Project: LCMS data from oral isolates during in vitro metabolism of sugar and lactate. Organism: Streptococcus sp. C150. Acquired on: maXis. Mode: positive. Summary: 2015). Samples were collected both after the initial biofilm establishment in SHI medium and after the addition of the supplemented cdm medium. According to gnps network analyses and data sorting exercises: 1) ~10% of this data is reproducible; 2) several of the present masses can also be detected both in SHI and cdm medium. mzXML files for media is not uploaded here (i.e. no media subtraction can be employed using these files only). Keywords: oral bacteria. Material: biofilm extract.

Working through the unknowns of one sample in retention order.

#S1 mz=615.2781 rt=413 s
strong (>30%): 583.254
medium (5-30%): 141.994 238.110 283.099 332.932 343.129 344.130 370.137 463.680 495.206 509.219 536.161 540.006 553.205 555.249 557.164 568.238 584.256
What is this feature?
Precursor loses C2H4O2 to 555.249. No confident formula. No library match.

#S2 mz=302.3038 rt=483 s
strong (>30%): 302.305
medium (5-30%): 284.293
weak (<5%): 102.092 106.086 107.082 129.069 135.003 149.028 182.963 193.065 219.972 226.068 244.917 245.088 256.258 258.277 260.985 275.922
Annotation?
Tentative composition C18H40NO2+.

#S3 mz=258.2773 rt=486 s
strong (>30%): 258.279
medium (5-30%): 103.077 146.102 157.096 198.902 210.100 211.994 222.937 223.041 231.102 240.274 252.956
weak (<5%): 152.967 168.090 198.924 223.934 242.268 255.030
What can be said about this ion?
Tentative composition C16H36NO+. This scan alone may not settle the call.

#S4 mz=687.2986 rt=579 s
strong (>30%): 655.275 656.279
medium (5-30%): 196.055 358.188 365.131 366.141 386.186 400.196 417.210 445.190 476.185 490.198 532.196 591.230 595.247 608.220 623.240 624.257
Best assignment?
No confident formula. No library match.

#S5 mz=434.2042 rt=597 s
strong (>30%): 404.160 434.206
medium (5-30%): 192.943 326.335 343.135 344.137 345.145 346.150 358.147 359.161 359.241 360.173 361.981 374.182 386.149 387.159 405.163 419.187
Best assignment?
Precursor loses C2H4O2 to 374.182, C3H9NO2 to 343.135. No confident formula. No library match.

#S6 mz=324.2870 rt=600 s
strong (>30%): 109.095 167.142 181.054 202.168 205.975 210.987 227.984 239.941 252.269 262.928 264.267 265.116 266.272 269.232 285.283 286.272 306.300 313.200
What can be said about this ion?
Tentative composition C20H38NO2+. This scan alone may not settle the call. Much of the strong signal is not assigned to this ion.

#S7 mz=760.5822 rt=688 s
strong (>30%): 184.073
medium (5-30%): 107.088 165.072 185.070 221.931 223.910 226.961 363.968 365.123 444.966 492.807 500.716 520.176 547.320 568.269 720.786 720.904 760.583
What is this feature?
Tentatively the lipid PC 34:1 (C42H82NO8P, [M+H]+).
Peaks:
  184.073 C5H15NO4P+
  760.583 C42H83NO8P+ precursor

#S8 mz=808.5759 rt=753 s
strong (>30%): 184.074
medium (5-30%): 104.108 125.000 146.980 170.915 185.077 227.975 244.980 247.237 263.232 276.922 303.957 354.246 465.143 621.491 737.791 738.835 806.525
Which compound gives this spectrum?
Likely formula C42H82NO11P ([M+H]+, ion C42H83NO11P+). Class: Glycerophospholipids.
Structure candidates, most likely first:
  CCCCCCCCCCCCCCCC(=O)OCC(COP(=O)([O-])OCC[N+](C)(C)C)OC(=O)CCCCCCCC1OOC(CCCCCCCC)O1 as [M+H]+, p=0.46
  CCCCCCCCCCCCCCCC(=O)OCC(COP(=O)(O)OCC[N+](C)(C)C)OC(=O)CCCCCCCC1OOOC1CCCCCCCC as [M]+, p=0.06
  other, p=0.48
Peaks:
  104.108 C5H14NO+
  125.000 C2H6O4P+

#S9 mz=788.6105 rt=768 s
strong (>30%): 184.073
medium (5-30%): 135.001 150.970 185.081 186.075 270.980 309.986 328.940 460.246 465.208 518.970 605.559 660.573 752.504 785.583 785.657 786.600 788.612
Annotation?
Tentative composition C44H87NO8P+. This scan alone may not settle the call.
Peaks:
  184.073 C5H15NO4P+
  185.081 C9H13O4+
  788.612 C44H87NO8P+ precursor

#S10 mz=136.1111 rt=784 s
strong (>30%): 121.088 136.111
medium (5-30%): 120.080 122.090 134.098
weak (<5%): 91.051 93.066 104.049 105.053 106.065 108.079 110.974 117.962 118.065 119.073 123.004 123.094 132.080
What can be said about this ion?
Tentative composition C9H14N+. This scan alone may not settle the call.
Peaks:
  106.065 C7H8N+ loss of C2H6
  108.079 C7H10N+ loss of C2H4
  120.080 C8H10N+ loss of CH4
  136.111 C9H14N+ precursor

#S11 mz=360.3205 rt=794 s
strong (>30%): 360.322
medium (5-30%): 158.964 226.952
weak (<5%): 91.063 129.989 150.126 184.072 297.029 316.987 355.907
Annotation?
Tentative composition C22H43NNaO+. Another ion of the same compound would help confirm this.

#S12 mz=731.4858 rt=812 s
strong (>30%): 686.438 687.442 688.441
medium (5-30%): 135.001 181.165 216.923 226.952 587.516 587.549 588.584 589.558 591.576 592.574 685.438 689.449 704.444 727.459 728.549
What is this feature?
Precursor loses C2H6O to 685.438. No confident formula. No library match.

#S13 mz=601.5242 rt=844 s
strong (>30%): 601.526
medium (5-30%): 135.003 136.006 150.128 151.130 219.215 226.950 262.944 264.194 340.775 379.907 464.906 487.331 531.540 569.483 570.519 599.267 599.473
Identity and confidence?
Fragments with one fitting formula: 150.128 C10H16N+. No confident formula. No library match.

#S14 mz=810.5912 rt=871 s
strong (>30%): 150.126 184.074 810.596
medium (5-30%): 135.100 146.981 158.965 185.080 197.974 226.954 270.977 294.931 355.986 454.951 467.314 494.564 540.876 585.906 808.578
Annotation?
Fragments with one fitting formula: 135.100 C6H15O3+. No confident formula. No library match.
